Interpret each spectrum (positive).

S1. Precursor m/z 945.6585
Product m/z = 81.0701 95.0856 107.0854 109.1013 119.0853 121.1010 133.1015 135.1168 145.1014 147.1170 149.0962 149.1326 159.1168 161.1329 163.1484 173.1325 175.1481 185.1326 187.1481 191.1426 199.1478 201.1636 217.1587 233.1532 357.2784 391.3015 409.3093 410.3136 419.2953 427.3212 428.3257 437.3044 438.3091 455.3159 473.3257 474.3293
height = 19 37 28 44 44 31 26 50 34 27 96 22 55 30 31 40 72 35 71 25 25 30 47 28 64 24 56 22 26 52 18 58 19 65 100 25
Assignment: Small ions: 173.1325 C13H17+, 163.1484 C12H19+, 161.1329 C12H17+, 159.1168 C12H15+, 149.1326 C11H17+, 147.1170 C11H15+, 145.1014 C11H13+, 135.1168 C10H15+, 119.0853 C9H11+, 109.1013 C8H13+, 107.0854 C8H11+, 95.0856 C7H11+, 81.0701 C6H9+. No confident formula. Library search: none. Elutes at 257 s.

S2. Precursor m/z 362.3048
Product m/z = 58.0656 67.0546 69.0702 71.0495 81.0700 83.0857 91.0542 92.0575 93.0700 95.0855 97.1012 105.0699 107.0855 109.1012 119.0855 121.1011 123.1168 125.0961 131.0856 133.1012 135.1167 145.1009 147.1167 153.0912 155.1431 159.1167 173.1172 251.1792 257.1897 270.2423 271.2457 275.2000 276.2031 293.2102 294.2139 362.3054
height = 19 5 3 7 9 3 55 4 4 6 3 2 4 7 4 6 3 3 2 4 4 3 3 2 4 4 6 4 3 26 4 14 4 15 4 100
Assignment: [M]+ of C23H40NO2; probably C[N+](C)(CCCCCCCCCCCCCC(=O)O)Cc1ccccc1 or a near isomer. Likely class: Benzene and substituted derivatives. Elutes at 260 s.
Structure candidates for C23H40NO2 [M]+, most likely first: C[N+](C)(CCCCCCCCCCCCCC(=O)O)Cc1ccccc1 73% | not listed 27%
Assigned peaks: 362.3054 precursor | 275.2000 C18H27O2+ loss of C5H13N | 270.2423 C16H32NO2+ loss of C7H8 | 159.1167 C12H15+ | 155.1431 C10H19O+ | 153.0912 C9H13O2+ | 147.1167 C11H15+ | 145.1009 C11H13+ | 135.1167 C10H15+ | 131.0856 C10H11+ | 125.0961 C8H13O+ | 123.1168 C9H15+ | 119.0855 C9H11+ | 109.1012 C8H13+ | 107.0855 C8H11+ | 105.0699 C8H9+ | 97.1012 C7H13+ | 95.0855 C7H11+ | 93.0700 C7H9+ | 91.0542 C7H7+ | 83.0857 C6H11+ | 81.0700 C6H9+ | 71.0495 C4H7O+ | 69.0702 C5H9+ | 67.0546 C5H7+ | 58.0656 C3H8N+

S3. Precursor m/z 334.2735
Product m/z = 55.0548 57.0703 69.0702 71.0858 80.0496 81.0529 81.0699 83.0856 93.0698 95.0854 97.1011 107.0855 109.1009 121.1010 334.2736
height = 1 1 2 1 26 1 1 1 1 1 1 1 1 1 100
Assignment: [M]+ of C21H36NO2; probably 16-pyridin-1-ium-1-ylhexadecanoic acid, O=C(O)CCCCCCCCCCCCCCC[n+]1ccccc1 or a near isomer. Elutes at 261 s.
Structure candidates for C21H36NO2 [M]+, most likely first: 16-pyridin-1-ium-1-ylhexadecanoic acid, O=C(O)CCCCCCCCCCCCCCC[n+]1ccccc1 72% | not listed 28%
Assigned peaks: 334.2736 precursor | 95.0854 C7H11+ | 83.0856 C6H11+ | 81.0699 C6H9+ | 80.0496 C5H6N+ | 69.0702 C5H9+ | 57.0703 C4H9+

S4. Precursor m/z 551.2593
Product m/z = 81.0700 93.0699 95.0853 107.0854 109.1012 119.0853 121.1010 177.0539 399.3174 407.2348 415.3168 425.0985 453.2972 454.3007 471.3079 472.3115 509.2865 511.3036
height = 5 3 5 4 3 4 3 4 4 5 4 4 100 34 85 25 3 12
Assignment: Likely formula C27H44O8S ([M+Na]+, ion C27H44NaO8S+). Likely class: Steroids and steroid derivatives. Elutes at 262 s.
Assigned peaks: 471.3079 C27H44NaO5+ loss of SO3 | 453.2972 C27H42NaO4+ loss of H2O4S | 415.3168 C25H44NaO3+ | 177.0539 C10H9O3+ | 95.0853 C7H11+ | 81.0700 C6H9+

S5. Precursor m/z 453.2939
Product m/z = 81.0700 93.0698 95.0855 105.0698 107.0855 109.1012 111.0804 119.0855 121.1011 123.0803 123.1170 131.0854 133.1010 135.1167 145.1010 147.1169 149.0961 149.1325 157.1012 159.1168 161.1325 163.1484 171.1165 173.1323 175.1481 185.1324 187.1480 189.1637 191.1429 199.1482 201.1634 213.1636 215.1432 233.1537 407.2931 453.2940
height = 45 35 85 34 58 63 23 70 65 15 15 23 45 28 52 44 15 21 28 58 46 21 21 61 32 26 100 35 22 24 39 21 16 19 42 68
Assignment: Tentative composition C27H42NaO4+. This ion alone may not settle the call. Elutes at 262 s.
Assigned peaks: 453.2940 precursor | 407.2931 C26H40NaO2+ loss of CH2O2 | 233.1537 C15H21O2+ | 215.1432 C15H19O+ | 213.1636 C16H21+ | 201.1634 C15H21+ | 199.1482 C15H19+ | 191.1429 C13H19O+ | 189.1637 C14H21+ | 187.1480 C14H19+ | 185.1324 C14H17+ | 175.1481 C13H19+ | 173.1323 C13H17+ | 171.1165 C13H15+ | 163.1484 C12H19+ | 161.1325 C12H17+ | 159.1168 C12H15+ | 157.1012 C12H13+ | 149.1325 C11H17+ | 149.0961 C10H13O+ | 147.1169 C11H15+ | 145.1010 C11H13+ | 135.1167 C10H15+ | 131.0854 C10H11+ | 123.1170 C9H15+ | 123.0803 C8H11O+ | 119.0855 C9H11+ | 111.0804 C7H11O+ | 109.1012 C8H13+ | 107.0855 C8H11+ | 105.0698 C8H9+ | 95.0855 C7H11+ | 93.0698 C7H9+ | 81.0700 C6H9+

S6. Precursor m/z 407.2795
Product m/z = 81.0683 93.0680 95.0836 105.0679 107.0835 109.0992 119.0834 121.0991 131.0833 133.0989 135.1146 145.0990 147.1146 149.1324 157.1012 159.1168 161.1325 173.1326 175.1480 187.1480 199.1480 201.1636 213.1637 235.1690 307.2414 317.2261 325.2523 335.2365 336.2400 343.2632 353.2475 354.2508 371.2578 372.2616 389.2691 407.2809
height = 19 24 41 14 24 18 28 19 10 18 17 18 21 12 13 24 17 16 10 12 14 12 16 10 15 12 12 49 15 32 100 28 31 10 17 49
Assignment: Likely formula C24H38O5 ([M+H]+, ion C24H39O5+). Likely class: Steroids and steroid derivatives. A better scan would help confirm this. Elutes at 262 s.
Structure candidates for C24H38O5 [M+H]+, most likely first: 3-Dehydrocholic acid, CC(CCC(=O)O)C1CCC2C3C(O)CC4CC(=O)CCC4(C)C3CC(O)C12C 16% | 6alpha,7alpha-Dihydroxy-3-oxo-5beta-cholan-24-oic Acid, CC(CCC(=O)O)C1CCC2C3C(O)C(O)C4CC(=O)CCC4(C)C3CCC12C 7% | CC(CCC(=O)O)C1CCC2C3C(O)CC4CC(O)CCC4(C)C3C(=O)CC12C 4% | CC(CCC(=O)O)C1CC(=O)C2C3CCC4CC(O)CCC4(C)C3CC(O)C12C 3% | not listed 70%
Assigned peaks: 407.2809 precursor | 389.2691 C24H37O4+ loss of H2O | 371.2578 C24H35O3+ loss of 2 H2O | 353.2475 C24H33O2+ loss of 3 H2O | 343.2632 C23H35O2+ loss of CH2O2 + H2O | 335.2365 C24H31O+ loss of H8O4 | 325.2523 C23H33O+ loss of CH6O4 | 317.2261 C24H29+ loss of H10O5 | 307.2414 C23H31+ | 235.1690 C15H23O2+ | 213.1637 C16H21+ | 201.1636 C15H21+ | 199.1480 C15H19+ | 187.1480 C14H19+ | 175.1480 C13H19+ | 173.1326 C13H17+ | 161.1325 C12H17+ | 159.1168 C12H15+ | 157.1012 C12H13+ | 149.1324 C11H17+

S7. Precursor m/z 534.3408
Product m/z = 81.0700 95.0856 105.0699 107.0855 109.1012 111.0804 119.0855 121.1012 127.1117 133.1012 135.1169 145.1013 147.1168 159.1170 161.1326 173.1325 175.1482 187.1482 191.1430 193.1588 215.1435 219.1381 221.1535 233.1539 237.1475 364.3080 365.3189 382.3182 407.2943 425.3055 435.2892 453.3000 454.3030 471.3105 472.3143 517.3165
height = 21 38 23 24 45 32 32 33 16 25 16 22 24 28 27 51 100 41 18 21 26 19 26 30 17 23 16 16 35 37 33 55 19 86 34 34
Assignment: Tentative composition C30H48NO7+. Elutes at 262 s.
Assigned peaks: 517.3165 C30H45O7+ loss of NH3 | 471.3105 C29H43O5+ loss of CH5NO2 | 453.3000 C29H41O4+ loss of CH7NO3 | 435.2892 C29H39O3+ loss of CH9NO4 | 425.3055 C28H41O3+ | 407.2943 C28H39O2+ | 365.3189 C27H41+ | 364.3080 C19H42NO5+ | 237.1475 C14H21O3+ | 233.1539 C15H21O2+ | 221.1535 C14H21O2+ | 219.1381 C14H19O2+ | 215.1435 C15H19O+ | 193.1588 C13H21O+ | 191.1430 C13H19O+ | 187.1482 C14H19+ | 175.1482 C13H19+ | 173.1325 C13H17+ | 161.1326 C12H17+ | 159.1170 C12H15+ | 147.1168 C11H15+ | 145.1013 C11H13+ | 135.1169 C10H15+ | 127.1117 C8H15O+ | 119.0855 C9H11+ | 111.0804 C7H11O+ | 109.1012 C8H13+ | 107.0855 C8H11+ | 105.0699 C8H9+ | 95.0856 C7H11+ | 81.0700 C6H9+

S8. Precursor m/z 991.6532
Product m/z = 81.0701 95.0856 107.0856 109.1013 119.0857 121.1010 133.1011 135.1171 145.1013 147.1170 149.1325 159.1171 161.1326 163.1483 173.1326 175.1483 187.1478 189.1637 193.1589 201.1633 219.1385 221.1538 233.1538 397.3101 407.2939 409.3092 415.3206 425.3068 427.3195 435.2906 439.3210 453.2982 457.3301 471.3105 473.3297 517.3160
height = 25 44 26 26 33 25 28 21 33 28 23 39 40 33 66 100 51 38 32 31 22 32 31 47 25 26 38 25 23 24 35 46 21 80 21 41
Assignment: Small ions: 173.1326 C13H17+, 163.1483 C12H19+, 161.1326 C12H17+, 159.1171 C12H15+, 149.1325 C11H17+, 147.1170 C11H15+, 145.1013 C11H13+, 135.1171 C10H15+, 119.0857 C9H11+, 109.1013 C8H13+, 107.0856 C8H11+, 95.0856 C7H11+, 81.0701 C6H9+. No confident formula. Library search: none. Elutes at 263 s.

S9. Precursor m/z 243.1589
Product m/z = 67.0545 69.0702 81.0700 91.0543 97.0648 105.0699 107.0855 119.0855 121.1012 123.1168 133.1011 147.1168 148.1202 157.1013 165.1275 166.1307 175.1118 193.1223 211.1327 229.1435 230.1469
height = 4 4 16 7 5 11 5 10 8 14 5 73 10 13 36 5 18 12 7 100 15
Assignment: Tentatively the lipid FA 12:2;O2 methyl ester (C13H22O4, [M+H]+). Elutes at 263 s.
Assigned peaks: 229.1435 C12H21O4+ loss of CH2 | 211.1327 C12H19O3+ loss of CH4O | 193.1223 C12H17O2+ loss of CH6O2 | 175.1118 C12H15O+ loss of CH8O3 | 165.1275 C11H17O+ loss of C2H6O3 | 157.1013 C12H13+ loss of CH10O4 | 147.1168 C11H15+ loss of C2H8O4 | 123.1168 C9H15+ | 119.0855 C9H11+ | 107.0855 C8H11+ | 105.0699 C8H9+ | 97.0648 C6H9O+ | 91.0543 C7H7+ | 81.0700 C6H9+

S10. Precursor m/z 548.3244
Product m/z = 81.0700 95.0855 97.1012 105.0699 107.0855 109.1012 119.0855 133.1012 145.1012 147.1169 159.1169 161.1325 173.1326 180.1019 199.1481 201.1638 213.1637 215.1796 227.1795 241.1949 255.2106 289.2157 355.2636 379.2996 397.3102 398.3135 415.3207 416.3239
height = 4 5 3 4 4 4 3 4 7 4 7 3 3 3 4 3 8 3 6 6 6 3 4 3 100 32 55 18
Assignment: Likely formula C27H46O8S ([M+NH4]+, ion C27H50NO8S+). Elutes at 264 s.

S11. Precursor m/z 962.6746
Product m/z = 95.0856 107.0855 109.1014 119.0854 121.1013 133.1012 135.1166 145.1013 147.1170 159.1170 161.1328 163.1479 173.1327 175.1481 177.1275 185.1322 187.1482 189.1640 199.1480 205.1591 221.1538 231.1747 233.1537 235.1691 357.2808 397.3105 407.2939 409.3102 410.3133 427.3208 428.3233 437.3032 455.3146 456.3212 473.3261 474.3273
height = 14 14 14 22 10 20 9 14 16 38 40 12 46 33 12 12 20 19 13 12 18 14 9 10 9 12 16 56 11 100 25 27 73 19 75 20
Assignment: Small ions: 173.1327 C13H17+, 163.1479 C12H19+, 161.1328 C12H17+, 159.1170 C12H15+, 147.1170 C11H15+, 145.1013 C11H13+, 135.1166 C10H15+, 119.0854 C9H11+, 109.1014 C8H13+, 107.0855 C8H11+, 95.0856 C7H11+. No confident formula. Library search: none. Elutes at 265 s.

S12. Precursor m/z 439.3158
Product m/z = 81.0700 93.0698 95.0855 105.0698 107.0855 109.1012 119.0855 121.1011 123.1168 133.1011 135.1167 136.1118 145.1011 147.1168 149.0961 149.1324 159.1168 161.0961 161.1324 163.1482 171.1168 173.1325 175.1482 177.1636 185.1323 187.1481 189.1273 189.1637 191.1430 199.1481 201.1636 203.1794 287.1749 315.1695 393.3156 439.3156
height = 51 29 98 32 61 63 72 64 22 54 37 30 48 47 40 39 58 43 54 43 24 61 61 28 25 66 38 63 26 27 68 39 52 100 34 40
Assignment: Small ions: 173.1325 C13H17+, 171.1168 C13H15+, 163.1482 C12H19+, 161.1324 C12H17+, 159.1168 C12H15+, 149.1324 C11H17+, 147.1168 C11H15+, 145.1011 C11H13+, 136.1118 C9H14N+, 135.1167 C10H15+, 123.1168 C9H15+, 119.0855 C9H11+, 109.1012 C8H13+, 107.0855 C8H11+, 105.0698 C8H9+, 95.0855 C7H11+, 93.0698 C7H9+, 81.0700 C6H9+. No confident formula. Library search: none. Elutes at 265 s.

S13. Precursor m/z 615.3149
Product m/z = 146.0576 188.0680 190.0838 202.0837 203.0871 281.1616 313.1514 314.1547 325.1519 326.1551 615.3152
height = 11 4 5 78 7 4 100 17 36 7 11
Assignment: [M+Na]+ of C33H44N4O6, probably Urobilinogen, CCC1=C(C)C(Cc2[nH]c(Cc3[nH]c(CC4NC(=O)C(C)=C4CC)c(C)c3CCC(=O)O)c(CCC(=O)O)c2C)NC1=O. Likely class: Tetrapyrroles and derivatives. Elutes at 267 s.
Structure candidates for C33H44N4O6 [M+Na]+, most likely first: Urobilinogen, CCC1=C(C)C(Cc2[nH]c(Cc3[nH]c(CC4NC(=O)C(C)=C4CC)c(C)c3CCC(=O)O)c(CCC(=O)O)c2C)NC1=O 73% | CCC1=C(C)C(Cc2[nH]c(Cc3[nH]c(CC4NC(=O)C(CC)=C4C)c(C)c3CCC(=O)O)c(CCC(=O)O)c2C)NC1=O 8% | not listed 19%
Assigned peaks: 615.3152 precursor | 202.0837 C10H13NNaO2+ | 190.0838 C9H13NNaO2+ | 188.0680 C9H11NNaO2+ | 146.0576 C7H9NNaO+

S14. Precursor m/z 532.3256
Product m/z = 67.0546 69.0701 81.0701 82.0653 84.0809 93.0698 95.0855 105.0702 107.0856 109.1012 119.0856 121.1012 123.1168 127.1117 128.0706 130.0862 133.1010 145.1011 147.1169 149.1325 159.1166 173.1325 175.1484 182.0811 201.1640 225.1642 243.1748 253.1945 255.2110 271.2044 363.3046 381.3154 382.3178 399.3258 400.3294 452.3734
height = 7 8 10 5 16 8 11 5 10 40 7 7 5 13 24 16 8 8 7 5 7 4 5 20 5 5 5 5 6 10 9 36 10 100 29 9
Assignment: Ion formula C27H50NO7S+; adduct and structure open. Elutes at 267 s.

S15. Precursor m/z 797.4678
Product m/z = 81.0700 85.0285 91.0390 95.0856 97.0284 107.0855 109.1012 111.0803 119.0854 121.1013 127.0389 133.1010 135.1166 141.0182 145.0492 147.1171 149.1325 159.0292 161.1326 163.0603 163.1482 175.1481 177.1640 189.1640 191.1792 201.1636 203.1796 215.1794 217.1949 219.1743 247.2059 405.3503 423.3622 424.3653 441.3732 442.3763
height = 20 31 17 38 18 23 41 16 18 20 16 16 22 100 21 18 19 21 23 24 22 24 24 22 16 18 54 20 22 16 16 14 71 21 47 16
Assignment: Tentatively Soyasaponin III, CC1(C)CC(O)C2(C)CCC3(C)C(=CCC4C5(C)CCC(OC6OC(C(=O)O)C(O)C(O)C6OC6OC(CO)C(O)C(O)C6O)C(C)(CO)C5CCC43C)C2C1 or a related isomer (C42H68O14, [M+H]+). Elutes at 267 s.
Structure candidates for C42H68O14 [M+H]+, most likely first: Soyasaponin III, CC1(C)CC(O)C2(C)CCC3(C)C(=CCC4C5(C)CCC(OC6OC(C(=O)O)C(O)C(O)C6OC6OC(CO)C(O)C(O)C6O)C(C)(CO)C5CCC43C)C2C1 29% | not listed 71%
Assigned peaks: 441.3732 C30H49O2+ | 423.3622 C30H47O+ | 405.3503 C30H45+ | 247.2059 C17H27O+ | 219.1743 C15H23O+ | 217.1949 C16H25+ | 215.1794 C16H23+ | 203.1796 C15H23+ | 201.1636 C15H21+ | 191.1792 C14H23+ | 189.1640 C14H21+ | 177.1640 C13H21+ | 175.1481 C13H19+ | 163.1482 C12H19+ | 163.0603 C6H11O5+ | 161.1326 C12H17+ | 159.0292 C6H7O5+ | 149.1325 C11H17+ | 147.1171 C11H15+ | 145.0492 C6H9O4+ | 141.0182 C6H5O4+ | 135.1166 C10H15+ | 127.0389 C6H7O3+ | 119.0854 C9H11+ | 111.0803 C7H11O+ | 109.1012 C8H13+ | 107.0855 C8H11+ | 97.0284 C5H5O2+ | 95.0856 C7H11+ | 91.0390 C3H7O3+ | 85.0285 C4H5O2+ | 81.0700 C6H9+

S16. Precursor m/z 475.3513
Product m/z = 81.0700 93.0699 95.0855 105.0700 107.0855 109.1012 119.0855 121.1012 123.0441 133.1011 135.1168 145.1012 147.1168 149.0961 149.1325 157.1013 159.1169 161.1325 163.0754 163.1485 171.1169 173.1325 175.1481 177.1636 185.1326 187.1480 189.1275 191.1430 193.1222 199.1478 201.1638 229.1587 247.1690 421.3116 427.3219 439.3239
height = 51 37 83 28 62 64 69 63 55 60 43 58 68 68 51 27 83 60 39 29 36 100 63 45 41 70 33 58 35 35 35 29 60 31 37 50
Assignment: Small ions: 173.1325 C13H17+, 171.1169 C13H15+, 163.1485 C12H19+, 161.1325 C12H17+, 159.1169 C12H15+, 157.1013 C12H13+, 149.1325 C11H17+, 147.1168 C11H15+, 145.1012 C11H13+, 135.1168 C10H15+, 119.0855 C9H11+, 109.1012 C8H13+, 107.0855 C8H11+, 105.0700 C8H9+, 95.0855 C7H11+, 93.0699 C7H9+, 81.0700 C6H9+. Tentative formulas, best first: C28H47N2O4+ (score 0.28, explains 96%). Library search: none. Elutes at 267 s.

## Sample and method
Sample origin: Mus musculus
MS platform: Q Exactive
Preparation in this study: C18 reversed-phase UHPLC with Thermo Q Exactive, positive polarity LC-MS/MS.
Study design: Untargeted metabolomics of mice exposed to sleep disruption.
Treatment: sleep disruption (group not specified)
Strain: C57BL/6N
Method: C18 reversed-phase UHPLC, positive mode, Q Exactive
Dataset: ONR MouseStudy
